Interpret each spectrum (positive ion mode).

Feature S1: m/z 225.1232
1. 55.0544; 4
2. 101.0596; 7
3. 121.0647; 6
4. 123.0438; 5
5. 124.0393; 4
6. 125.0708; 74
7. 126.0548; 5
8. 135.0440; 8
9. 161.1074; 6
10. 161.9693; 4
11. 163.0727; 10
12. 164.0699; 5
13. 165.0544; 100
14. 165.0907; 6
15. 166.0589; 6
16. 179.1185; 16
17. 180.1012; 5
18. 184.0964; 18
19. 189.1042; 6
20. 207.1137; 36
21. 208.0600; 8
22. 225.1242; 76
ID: Tentative composition C11H17N2O3+. tR 2.5 min.
Peak formulas, by exact mass: 55.0544 C4H7+ loss of C7H10N2O3; 101.0596 C5H9O2+ loss of C6H8N2O; 121.0647 C8H9O+ loss of C3H8N2O2; 123.0438 C7H7O2+ loss of C4H10N2O; 124.0393 C6H6NO2+ loss of C5H11NO; 125.0708 C6H9N2O+ loss of C5H8O2; 126.0548 C6H8NO2+ loss of C5H9NO; 135.0440 C8H7O2+ loss of C3H10N2O; 161.1074 C10H13N2+ loss of CH2O2 + H2O; 164.0699 C9H10NO2+ loss of C2H7NO; 165.0544 C9H9O3+ loss of C2H8N2; 165.0907 C10H13O2+ loss of CH4N2O; 179.1185 C10H15N2O+ loss of CH2O2; 180.1012 C10H14NO2+ loss of CH3NO; 184.0964 C9H14NO3+ loss of C2H3N; 225.1242 C11H17N2O3+ (precursor)

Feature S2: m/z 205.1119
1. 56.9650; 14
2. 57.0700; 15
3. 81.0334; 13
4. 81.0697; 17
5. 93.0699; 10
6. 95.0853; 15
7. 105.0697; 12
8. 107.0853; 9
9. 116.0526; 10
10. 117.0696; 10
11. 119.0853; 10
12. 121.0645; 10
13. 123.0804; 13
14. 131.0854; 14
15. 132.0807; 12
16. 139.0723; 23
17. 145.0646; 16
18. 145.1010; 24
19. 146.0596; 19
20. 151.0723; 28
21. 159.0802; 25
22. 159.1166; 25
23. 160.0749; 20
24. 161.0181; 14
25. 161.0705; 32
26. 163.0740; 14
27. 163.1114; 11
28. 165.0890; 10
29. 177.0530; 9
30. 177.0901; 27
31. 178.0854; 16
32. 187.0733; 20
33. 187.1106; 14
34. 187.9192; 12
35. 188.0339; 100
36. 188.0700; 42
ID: Fragments with one fitting formula: 95.0853 C7H11+, 81.0697 C6H9+, 57.0700 C4H9+. tR 3.0 min.

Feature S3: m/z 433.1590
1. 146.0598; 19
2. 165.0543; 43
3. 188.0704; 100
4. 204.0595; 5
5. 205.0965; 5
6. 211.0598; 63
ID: Unassigned. tR 0.9 min.

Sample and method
Organism: Alternaria
Mass spectrometer: Q Exactive
Study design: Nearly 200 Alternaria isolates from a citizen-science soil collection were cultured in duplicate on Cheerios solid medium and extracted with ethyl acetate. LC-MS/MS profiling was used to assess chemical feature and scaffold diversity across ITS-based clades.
Material: fungal culture extract
Time: 3 weeks
Extract: ethyl acetate
Method: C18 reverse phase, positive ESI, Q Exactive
Title: Chemical and Genetic Fungal Diversity
Keywords: LCMS, ALTERNARIA
Accession: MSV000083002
